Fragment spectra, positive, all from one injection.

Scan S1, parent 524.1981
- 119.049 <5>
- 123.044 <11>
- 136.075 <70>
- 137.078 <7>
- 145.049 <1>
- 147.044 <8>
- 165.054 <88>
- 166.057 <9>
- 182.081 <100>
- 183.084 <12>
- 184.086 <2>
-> Low-mass fragments fit 136.075 C8H10NO+, 123.044 C7H7O2+. Possible markers: 136.075 (tyrosine immonium). Elutes at 0.4 min.

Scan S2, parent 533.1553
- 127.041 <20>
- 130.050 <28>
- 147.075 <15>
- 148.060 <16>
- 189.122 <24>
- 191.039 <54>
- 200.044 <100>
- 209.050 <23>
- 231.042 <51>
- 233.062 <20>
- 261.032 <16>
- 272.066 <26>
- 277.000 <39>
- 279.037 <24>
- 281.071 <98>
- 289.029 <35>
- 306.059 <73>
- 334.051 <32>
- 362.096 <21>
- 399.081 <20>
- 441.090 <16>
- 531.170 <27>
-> Losses from the precursor: C12H20O10 to 209.050. Low-mass fragments fit 130.050 C5H8NO3+. Elutes at 0.5 min.

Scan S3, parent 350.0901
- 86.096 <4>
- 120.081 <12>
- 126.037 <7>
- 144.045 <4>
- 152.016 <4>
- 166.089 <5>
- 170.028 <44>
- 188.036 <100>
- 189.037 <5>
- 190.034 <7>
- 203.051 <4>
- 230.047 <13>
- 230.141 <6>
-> Losses from the precursor: C6H10O5 to 188.036. Low-mass fragments fit 120.081 C8H10N+. Elutes at 0.5 min.

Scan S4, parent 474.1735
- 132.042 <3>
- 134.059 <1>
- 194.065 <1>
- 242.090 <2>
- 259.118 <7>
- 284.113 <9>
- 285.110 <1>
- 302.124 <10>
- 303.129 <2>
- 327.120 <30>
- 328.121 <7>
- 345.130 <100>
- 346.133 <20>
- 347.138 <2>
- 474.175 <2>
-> Likely Folinic acid, Nc1nc(=O)c2c([nH]1)NCC(CNc1ccc(C(=O)NC(CCC(=O)O)C(=O)O)cc1)N2C=O (C20H23N7O7, [M+H]+). Class: Carboxylic acids and derivatives. Confidence 0.75. Elutes at 1.1 min.
Fragment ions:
  284.113 C14H14N5O2+
  302.124 C14H16N5O3+
  345.130 C15H17N6O4+
  474.175 precursor
Structure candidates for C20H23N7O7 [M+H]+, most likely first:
  Folinic acid, Nc1nc(=O)c2c([nH]1)NCC(CNc1ccc(C(=O)NC(CCC(=O)O)C(=O)O)cc1)N2C=O, p=0.75
  CN1C(=O)c2nc(N)nc(=O)n2CC1CNc1ccc(C(=O)NC(CCC(=O)O)C(=O)O)cc1, p=0.05
  10-Formyltetrahydrofolate, Nc1nc2c(c(=O)[nH]1)NC(CN(C=O)c1ccc(C(=O)NC(CCC(=O)O)C(=O)O)cc1)CN2, p=0.03
  something else, p=0.17

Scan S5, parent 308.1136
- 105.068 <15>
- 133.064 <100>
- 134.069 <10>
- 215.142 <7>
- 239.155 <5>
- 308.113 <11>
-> Candidate ion formulas, none certain: C16H22NOS2+ 0.15. Elutes at 1.3 min.

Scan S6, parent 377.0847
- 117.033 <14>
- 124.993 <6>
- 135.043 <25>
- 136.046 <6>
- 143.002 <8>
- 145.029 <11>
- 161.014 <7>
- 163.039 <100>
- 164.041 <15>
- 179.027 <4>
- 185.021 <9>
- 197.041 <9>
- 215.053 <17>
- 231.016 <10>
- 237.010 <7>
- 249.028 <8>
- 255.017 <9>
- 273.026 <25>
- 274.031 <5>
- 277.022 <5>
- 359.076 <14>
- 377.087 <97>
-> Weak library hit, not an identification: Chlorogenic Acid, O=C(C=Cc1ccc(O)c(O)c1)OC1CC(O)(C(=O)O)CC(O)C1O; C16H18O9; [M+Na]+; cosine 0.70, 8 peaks. Elutes at 2.2 min.

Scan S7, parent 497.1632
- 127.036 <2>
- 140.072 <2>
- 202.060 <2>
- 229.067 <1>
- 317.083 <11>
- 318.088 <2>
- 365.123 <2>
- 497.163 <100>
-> [M+Na]+ of C21H30O12; a weak lead is COc1cc(C=CCO)ccc1OC1OC(COC2OCC(O)(CO)C2O)C(O)C(O)C1O or something close to it. This ion alone may not settle the call. Confidence 0.51. Elutes at 2.6 min.
Fragment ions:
  127.036 C4H8NaO3+
  229.067 C8H14NaO6+
  317.083 C11H18NaO9+
  365.123 C18H21O8+
  497.163 precursor

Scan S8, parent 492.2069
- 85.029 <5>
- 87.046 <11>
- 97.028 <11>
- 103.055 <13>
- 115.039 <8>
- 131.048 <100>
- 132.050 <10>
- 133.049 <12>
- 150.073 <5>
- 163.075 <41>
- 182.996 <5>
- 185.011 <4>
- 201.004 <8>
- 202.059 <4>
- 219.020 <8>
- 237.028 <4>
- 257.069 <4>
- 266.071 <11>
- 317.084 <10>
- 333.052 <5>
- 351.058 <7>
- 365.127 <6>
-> Low-mass fragments fit 115.039 C5H7O3+, 97.028 C5H5O2+, 85.029 C4H5O2+. Elutes at 2.6 min.

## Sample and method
Source given for the study: food metagenome
Instrument: maXis
Study design: Global FoodOmics survey of metabolites in many fruits and vegetables, extracted with ethanol. Each run is a different food item, with no experimental treatment groups, plus blanks and a standard mix.
Preparation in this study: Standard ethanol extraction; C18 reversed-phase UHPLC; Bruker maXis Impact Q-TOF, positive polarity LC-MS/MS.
Sample: extract: ethanol; material: carrot; method: C18 RP-UHPLC, positive mode, maXis Impact; treatment: raw
Data set: GFOP - Food - Plate12 fruit vegetable
Keywords: Global FoodOmics, food, fruit, vegetable, GFOP, metabolome
Repository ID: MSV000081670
